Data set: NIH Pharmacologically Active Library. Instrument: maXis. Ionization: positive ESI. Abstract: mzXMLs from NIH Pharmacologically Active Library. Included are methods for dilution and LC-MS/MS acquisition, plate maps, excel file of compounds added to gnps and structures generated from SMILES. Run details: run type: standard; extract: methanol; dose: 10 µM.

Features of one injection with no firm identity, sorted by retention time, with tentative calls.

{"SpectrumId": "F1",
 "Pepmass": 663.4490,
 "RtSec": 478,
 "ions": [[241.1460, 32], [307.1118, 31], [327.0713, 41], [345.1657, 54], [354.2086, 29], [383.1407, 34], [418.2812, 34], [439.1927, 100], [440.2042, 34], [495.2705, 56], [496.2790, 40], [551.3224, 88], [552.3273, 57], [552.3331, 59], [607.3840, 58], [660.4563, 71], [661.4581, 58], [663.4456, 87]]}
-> Tentative composition C42H64O4P+. This scan alone may not settle the call.

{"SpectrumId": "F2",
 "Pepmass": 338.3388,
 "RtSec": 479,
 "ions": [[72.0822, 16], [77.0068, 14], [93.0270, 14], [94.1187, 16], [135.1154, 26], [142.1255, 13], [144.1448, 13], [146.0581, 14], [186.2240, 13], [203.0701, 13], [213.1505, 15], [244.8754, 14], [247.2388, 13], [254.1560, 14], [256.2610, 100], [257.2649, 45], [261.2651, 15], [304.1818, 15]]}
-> Tentative composition C22H44NO+. This scan alone may not settle the call. Much of the strong signal is not assigned to this ion.

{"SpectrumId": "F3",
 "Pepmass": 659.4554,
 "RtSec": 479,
 "ions": [[139.1189, 19, "C6H16N2Na+"], [223.1422, 19], [269.1426, 48], [333.1400, 28], [334.1230, 26], [335.2621, 21, "C18H36N2NaO2+"], [353.2074, 26], [381.2743, 20], [439.1975, 19], [465.3293, 18], [487.3221, 19], [495.2690, 42], [547.3136, 30], [551.3270, 55], [599.4367, 48, "C34H60N2NaO5+"], [600.4481, 18], [607.3842, 26], [659.4570, 100, "C36H64N2NaO7+ (precursor)"]]}
-> Tentative composition C36H64N2NaO7+. This spectrum alone may not be enough to confirm it.

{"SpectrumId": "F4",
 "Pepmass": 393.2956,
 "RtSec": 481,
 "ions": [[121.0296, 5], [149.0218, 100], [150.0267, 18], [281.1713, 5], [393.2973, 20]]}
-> Likely formula C22H42O4 ([M+Na]+, ion C22H42NaO4+).

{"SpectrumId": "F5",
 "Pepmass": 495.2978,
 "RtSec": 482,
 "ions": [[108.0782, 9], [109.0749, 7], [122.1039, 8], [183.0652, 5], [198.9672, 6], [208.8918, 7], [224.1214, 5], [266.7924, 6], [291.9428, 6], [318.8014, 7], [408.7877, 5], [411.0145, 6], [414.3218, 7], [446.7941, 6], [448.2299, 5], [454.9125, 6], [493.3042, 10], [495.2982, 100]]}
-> Tentative composition C29H45NaO3P+. This ion alone may not settle the call.

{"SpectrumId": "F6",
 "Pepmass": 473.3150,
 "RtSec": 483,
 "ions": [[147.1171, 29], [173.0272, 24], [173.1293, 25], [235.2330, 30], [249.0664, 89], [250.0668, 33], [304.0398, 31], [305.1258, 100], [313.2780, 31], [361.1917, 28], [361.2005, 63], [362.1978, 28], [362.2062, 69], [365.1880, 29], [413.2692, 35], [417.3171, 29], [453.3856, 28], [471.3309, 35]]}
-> Tentative composition C29H46O3P+. This scan alone may not settle the call. Much of the strong signal is not assigned to this ion.

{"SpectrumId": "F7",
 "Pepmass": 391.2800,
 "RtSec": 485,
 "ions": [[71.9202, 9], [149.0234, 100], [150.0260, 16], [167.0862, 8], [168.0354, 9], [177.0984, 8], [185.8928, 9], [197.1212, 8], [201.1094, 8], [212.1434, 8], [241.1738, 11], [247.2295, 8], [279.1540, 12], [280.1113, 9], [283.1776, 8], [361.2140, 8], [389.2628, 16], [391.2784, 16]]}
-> Tentative composition C22H40NaO4+. This ion alone may not settle the call.

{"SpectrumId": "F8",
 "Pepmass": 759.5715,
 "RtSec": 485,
 "ions": [[102.0956, 7], [109.0666, 8], [122.0643, 9], [122.0906, 10], [279.1581, 13], [288.1597, 9], [306.1429, 8], [391.2773, 100, "C22H40NaO4+"], [392.2802, 34], [401.7061, 11], [411.2362, 8], [495.2639, 11], [663.4395, 8], [756.5389, 10], [757.0267, 11], [757.4816, 23], [757.5234, 33], [758.0152, 15]]}
-> Tentative composition C44H80NaO8+. This scan alone may not settle the call.

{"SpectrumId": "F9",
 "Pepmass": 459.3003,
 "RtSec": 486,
 "ions": [[141.0083, 7], [147.1141, 10], [159.0186, 8, "C6H8O3P+"], [235.0513, 93], [236.0551, 26], [291.1132, 100, "C16H20O3P+"], [292.1185, 25], [347.1748, 50, "C20H28O3P+"], [348.1790, 11], [457.3468, 7]]}
-> Likely formula C28H43O3P ([M+H]+, ion C28H44O3P+). Class: Benzene and substituted derivatives. This scan alone may not settle the call.
Possible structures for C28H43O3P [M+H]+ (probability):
bis(2,4-ditert-butylphenyl) hydrogen phosphite, CC(C)(C)c1ccc(OP(O)Oc2ccc(C(C)(C)C)cc2C(C)(C)C)c(C(C)(C)C)c1 (40%)
bis(3,5-ditert-butylphenyl) hydrogen phosphite, CC(C)(C)c1cc(OP(O)Oc2cc(C(C)(C)C)cc(C(C)(C)C)c2)cc(C(C)(C)C)c1 (3%)
bis(3,4-ditert-butylphenyl) hydrogen phosphite, CC(C)(C)c1ccc(OP(O)Oc2ccc(C(C)(C)C)c(C(C)(C)C)c2)cc1C(C)(C)C (3%)
not listed (54%)

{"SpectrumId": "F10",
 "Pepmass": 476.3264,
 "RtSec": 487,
 "ions": [[83.9075, 7], [91.0551, 6, "C7H7+"], [99.0795, 6], [137.0023, 5], [147.1161, 10, "C11H15+"], [159.0197, 5, "C6H8O3P+"], [234.9402, 6], [235.0508, 99], [236.0538, 20], [240.1366, 6], [281.1051, 5], [291.1139, 88, "C16H20O3P+"], [292.1162, 15], [308.2224, 5], [347.1756, 100, "C20H28O3P+"], [348.1745, 16, "C19H27NO3P+"], [403.2329, 14], [404.2367, 5]]}
-> [M+NH4]+ of C28H43O3P; best candidate, uncertain: bis(2,4-ditert-butylphenyl) hydrogen phosphite, CC(C)(C)c1ccc(OP(O)Oc2ccc(C(C)(C)C)cc2C(C)(C)C)c(C(C)(C)C)c1. Class: Benzene and substituted derivatives.
Possible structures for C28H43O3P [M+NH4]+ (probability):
bis(2,4-ditert-butylphenyl) hydrogen phosphite, CC(C)(C)c1ccc(OP(O)Oc2ccc(C(C)(C)C)cc2C(C)(C)C)c(C(C)(C)C)c1 (53%)
not listed (47%)

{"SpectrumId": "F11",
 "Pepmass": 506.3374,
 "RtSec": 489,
 "ions": [[147.1110, 19, "C6H15N2O2+"], [148.1098, 7, "C10H14N+"], [189.0305, 11, "C9H5N2O3+"], [241.7613, 6], [265.0623, 74], [266.0621, 11], [275.7180, 7], [321.1250, 69, "C19H17N2O3+"], [321.1973, 7, "C21H25N2O+"], [322.1241, 18], [377.1857, 100, "C23H25N2O3+"], [378.1904, 29], [379.1844, 9], [432.8194, 6], [433.2544, 20], [434.2359, 16], [434.2583, 11], [503.3253, 10]]}
-> Tentative composition C31H44N3O3+.

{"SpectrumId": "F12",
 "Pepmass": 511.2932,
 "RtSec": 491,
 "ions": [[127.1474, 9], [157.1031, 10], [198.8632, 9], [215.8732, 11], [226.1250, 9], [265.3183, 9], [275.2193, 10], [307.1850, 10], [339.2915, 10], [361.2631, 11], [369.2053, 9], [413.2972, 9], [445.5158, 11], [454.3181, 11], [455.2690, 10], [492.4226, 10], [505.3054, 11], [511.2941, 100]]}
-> The ion is C29H45NaO4P+. This ion alone may not settle the call.

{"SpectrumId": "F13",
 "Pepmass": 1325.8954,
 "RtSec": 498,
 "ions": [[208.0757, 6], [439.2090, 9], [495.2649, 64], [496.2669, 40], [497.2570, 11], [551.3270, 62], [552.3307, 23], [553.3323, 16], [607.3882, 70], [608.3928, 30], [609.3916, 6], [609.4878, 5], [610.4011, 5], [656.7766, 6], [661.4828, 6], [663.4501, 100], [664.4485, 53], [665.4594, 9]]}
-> Tentative composition C84H127O8P2+. This ion alone may not settle the call. Much of the strong signal is not assigned to this ion.

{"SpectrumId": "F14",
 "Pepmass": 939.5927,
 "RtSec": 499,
 "ions": [[198.1763, 13], [210.9251, 13], [273.1678, 33], [275.0511, 14], [275.1825, 12, "C14H27O5+"], [276.1566, 18], [276.2758, 12], [277.1785, 13], [277.2689, 24], [279.0332, 13], [281.2018, 13], [282.1729, 13], [301.1765, 13], [320.2031, 12], [416.1795, 13], [529.2877, 13], [661.4042, 19], [939.5905, 100]]}
-> Tentative composition C56H84NaO10+. This ion alone may not settle the call.

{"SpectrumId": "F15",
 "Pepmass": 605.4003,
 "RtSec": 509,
 "ions": [[133.0639, 18], [161.0569, 27, "C8H10NaO2+"], [162.0630, 11], [179.0702, 20, "C10H11O3+"], [189.0510, 35, "C9H10NaO3+"], [207.0632, 35], [225.0759, 80, "C11H13O5+"], [321.1253, 12], [322.1328, 12], [381.1434, 14], [433.2512, 26, "C23H38NaO6+"], [490.3062, 9], [493.2739, 40, "C25H42NaO8+"], [494.2776, 10], [545.3793, 50, "C31H54NaO6+"], [546.3880, 27], [602.4304, 13], [605.4014, 100, "C33H58NaO8+ (precursor)"]]}
-> Tentative composition C33H58NaO8+.
